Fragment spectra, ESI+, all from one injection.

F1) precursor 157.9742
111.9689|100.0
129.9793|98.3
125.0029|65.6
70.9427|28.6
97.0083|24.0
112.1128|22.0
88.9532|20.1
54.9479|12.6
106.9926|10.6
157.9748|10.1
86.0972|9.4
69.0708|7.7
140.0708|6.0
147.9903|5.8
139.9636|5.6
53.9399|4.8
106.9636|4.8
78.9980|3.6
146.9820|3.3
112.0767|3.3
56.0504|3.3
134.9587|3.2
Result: Neutral losses: CO to 129.9793, CH2O2 to 111.9689. Observed at 516 s.

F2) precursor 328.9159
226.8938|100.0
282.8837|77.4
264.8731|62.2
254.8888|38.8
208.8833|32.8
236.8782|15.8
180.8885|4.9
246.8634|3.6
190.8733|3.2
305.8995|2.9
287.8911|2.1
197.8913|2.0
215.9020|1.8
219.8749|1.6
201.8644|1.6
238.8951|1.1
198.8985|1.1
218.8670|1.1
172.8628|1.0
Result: Likely inorganic or metal-containing ion. Observed at 514 s.

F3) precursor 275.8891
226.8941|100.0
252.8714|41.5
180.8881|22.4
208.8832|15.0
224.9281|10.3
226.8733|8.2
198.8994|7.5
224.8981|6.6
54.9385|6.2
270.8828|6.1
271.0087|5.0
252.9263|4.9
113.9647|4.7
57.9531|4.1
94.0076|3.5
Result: Likely inorganic or metal-containing ion. Observed at 516 s.

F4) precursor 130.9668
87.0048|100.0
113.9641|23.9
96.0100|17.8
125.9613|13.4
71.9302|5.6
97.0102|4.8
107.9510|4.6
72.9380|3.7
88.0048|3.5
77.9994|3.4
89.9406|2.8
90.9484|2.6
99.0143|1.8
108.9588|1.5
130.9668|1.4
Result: Reads as iron adduct ion (FeC2H5NO2+). This scan alone may not settle the call. Observed at 514 s.

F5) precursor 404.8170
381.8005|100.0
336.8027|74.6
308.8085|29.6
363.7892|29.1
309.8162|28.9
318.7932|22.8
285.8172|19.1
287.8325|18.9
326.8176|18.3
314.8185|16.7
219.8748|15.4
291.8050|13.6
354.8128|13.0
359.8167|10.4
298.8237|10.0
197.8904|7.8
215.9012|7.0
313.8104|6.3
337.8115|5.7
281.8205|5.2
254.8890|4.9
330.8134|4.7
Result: Likely inorganic or metal-containing ion. Observed at 516 s.

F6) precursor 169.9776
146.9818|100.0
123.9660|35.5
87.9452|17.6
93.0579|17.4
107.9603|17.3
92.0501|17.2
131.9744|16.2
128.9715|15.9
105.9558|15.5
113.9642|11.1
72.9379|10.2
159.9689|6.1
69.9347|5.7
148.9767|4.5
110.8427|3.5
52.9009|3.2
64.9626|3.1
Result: Likely inorganic or metal-containing ion. Observed at 514 s.

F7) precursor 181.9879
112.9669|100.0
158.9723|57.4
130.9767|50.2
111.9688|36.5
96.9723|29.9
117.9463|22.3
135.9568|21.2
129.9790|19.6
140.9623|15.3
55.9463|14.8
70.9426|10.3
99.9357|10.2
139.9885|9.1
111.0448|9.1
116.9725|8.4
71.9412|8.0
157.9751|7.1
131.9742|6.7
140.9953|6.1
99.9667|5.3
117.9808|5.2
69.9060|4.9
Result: Likely inorganic or metal-containing ion. Observed at 515 s.

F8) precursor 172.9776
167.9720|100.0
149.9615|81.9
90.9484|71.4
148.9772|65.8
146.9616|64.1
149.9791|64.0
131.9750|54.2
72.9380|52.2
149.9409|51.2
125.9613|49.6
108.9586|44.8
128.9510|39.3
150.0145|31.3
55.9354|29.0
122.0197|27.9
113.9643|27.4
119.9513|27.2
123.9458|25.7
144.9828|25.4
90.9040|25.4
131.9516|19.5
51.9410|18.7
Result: Likely inorganic or metal-containing ion. Observed at 517 s.

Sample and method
MS platform: Orbitrap
Study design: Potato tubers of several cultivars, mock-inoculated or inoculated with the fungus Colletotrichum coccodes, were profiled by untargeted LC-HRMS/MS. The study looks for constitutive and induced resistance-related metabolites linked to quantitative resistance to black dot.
Run details: run type: pooled QC
Tags: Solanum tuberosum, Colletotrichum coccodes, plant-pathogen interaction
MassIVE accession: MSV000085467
